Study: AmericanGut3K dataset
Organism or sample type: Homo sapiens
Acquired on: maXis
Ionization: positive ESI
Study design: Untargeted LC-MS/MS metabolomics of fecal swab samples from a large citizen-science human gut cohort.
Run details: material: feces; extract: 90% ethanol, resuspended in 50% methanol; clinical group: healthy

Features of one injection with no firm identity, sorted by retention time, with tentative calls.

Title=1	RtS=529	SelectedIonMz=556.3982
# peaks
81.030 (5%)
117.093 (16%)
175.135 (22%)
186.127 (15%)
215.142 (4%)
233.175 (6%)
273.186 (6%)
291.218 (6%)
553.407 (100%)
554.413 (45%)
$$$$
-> Best ion formula, uncertain: C34H54NO5+. This scan alone may not settle the call. Some main peaks are unassigned, so the spectrum may be mixed.

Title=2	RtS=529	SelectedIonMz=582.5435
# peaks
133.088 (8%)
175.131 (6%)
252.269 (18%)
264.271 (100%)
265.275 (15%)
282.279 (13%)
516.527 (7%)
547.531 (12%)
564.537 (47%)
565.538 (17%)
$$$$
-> Composition C36H72NO4+; not identified further. This scan alone may not settle the call.

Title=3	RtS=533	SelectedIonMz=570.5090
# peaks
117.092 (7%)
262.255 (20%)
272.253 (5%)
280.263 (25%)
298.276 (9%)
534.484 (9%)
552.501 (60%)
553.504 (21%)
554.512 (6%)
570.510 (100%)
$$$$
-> C34H68NO5+; most likely C34H67NO5 as [M+H]+. No structure assigned. This scan alone may not settle the call. Estimated probability 0.77.
Peaks:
- 117.092: C6H13O2+
- 280.263: C18H34NO+
- 552.501: C34H66NO4+
- 570.510: C34H68NO5+ precursor
